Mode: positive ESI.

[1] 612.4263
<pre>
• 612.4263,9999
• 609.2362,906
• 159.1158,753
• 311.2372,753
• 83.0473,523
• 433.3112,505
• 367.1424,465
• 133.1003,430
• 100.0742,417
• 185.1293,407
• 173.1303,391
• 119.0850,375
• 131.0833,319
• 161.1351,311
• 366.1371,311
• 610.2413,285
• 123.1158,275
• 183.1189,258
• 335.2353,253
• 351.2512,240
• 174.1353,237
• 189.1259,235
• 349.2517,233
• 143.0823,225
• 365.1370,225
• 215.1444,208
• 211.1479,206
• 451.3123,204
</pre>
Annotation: Ion formula probably C37H58NO6+. A better scan would help confirm this. tR 503 s.

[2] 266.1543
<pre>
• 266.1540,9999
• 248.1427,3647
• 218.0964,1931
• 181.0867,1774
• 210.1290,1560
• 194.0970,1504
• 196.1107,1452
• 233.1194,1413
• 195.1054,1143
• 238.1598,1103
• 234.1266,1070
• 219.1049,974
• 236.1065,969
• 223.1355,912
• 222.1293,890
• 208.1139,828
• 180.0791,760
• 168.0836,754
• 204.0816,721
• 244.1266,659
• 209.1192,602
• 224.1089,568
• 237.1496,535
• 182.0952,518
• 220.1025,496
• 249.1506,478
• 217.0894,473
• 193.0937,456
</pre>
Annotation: Precursor loses H2O to 248.1427, CO to 238.1598, CH4O to 234.1266. Composition C18H20NO+; not identified further. A better scan would help confirm this. tR 506 s.

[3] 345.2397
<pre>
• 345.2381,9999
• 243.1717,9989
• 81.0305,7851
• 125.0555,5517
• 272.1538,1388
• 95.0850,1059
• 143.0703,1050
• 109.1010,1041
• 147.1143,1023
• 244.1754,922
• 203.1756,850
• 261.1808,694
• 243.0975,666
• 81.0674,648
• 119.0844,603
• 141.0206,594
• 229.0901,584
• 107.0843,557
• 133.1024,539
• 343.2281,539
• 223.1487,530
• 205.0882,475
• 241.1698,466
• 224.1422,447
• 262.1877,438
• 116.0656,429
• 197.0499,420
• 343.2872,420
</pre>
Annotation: Assigned ions: 243.1717 C15H24NaO+, 143.0703 C7H11O3+, 95.0850 C7H11+, 81.0305 C3H6NaO+. C20H34NaO3+; most likely C20H34O3 as [M+Na]+. No structure assigned. tR 503 s.
Candidates for C20H34O3 [M+Na]+, with the chance of each: CC(C)CC(=O)OC1CC2(C)OC(C)(C)C1CC1C(C)CCC12, p=11% | CC1=CCC2(C)CCC(O)(C(C)C)C2C(OC(=O)CC(C)C)C1, p=5% | CCC(C)C(=O)OC(C)(C)C12CC3CC(C1)C(C(C)(C)O)(C3)C2, p=4% | something else, p=80%

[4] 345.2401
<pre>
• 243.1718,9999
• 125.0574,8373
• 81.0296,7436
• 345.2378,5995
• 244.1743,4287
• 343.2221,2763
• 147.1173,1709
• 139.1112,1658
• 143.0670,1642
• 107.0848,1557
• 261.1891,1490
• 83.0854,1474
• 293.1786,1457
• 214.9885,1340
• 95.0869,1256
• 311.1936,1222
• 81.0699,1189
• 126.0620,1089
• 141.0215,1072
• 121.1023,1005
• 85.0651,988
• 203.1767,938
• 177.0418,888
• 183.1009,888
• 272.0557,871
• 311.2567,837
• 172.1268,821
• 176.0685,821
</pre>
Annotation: Ion formula probably C20H34NaO3+. A better scan would help confirm this. tR 505 s.

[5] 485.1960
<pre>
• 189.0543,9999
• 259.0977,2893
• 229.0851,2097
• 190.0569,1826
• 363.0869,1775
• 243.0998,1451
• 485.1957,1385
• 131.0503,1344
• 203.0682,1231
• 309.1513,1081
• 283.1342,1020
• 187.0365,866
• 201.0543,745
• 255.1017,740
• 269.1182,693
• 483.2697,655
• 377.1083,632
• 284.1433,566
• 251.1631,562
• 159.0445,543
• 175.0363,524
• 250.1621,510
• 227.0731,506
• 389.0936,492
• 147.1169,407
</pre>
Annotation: Ion formula probably C30H29O6+. A better scan would help confirm this. tR 503 s.
Candidates for C30H28O6 [M+H]+, with the chance of each: C=C(C)C1C(c2cc3ccc(=O)oc3cc2OC)C=C(C)CC1c1cc2ccc(=O)oc2cc1OC, p=6% | C=C(C)C1C(c2c(OC)ccc3ccc(=O)oc23)C=C(C)CC1c1c(OC)ccc2ccc(=O)oc12, p=4% | COc1ccc2ccc(=O)oc2c1C=CC1(C)CCC(C)=CC1c1c(OC)ccc2ccc(=O)oc12, p=3% | something else, p=87%

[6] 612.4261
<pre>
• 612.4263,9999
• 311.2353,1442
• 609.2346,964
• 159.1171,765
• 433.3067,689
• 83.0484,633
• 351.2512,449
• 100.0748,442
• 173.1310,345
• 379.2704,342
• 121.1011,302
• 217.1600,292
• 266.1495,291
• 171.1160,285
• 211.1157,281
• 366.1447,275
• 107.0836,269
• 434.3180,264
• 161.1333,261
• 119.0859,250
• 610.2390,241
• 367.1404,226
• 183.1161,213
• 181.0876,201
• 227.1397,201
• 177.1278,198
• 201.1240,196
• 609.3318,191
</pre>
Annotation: Ion formula probably C37H58NO6+. A better scan would help confirm this. tR 504 s.

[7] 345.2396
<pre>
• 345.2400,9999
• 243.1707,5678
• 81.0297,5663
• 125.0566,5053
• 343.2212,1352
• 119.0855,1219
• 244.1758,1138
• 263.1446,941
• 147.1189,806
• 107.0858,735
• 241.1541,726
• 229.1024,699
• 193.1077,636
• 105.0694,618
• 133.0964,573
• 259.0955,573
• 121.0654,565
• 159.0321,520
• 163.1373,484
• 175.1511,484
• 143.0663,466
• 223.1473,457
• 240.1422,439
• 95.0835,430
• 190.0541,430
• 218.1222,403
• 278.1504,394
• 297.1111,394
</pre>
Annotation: Fragment formulas: 243.1707 C15H24NaO+, 81.0297 C3H6NaO+. Ion formula probably C20H34NaO3+. tR 509 s.

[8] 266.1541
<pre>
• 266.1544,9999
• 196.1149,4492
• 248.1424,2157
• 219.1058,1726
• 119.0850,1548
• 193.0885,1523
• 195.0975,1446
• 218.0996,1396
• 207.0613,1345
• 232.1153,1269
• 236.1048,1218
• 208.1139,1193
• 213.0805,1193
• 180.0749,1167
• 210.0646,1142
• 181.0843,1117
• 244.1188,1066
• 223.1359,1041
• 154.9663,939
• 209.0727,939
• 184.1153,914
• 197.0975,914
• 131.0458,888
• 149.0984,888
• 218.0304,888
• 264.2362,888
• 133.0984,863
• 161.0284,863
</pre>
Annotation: Precursor loses H2O to 248.1424. By mass alone: 119.0850 C9H11+. tR 507 s.

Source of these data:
Species: Citrus sinensis
Acquired on: maXis 4G
Preparation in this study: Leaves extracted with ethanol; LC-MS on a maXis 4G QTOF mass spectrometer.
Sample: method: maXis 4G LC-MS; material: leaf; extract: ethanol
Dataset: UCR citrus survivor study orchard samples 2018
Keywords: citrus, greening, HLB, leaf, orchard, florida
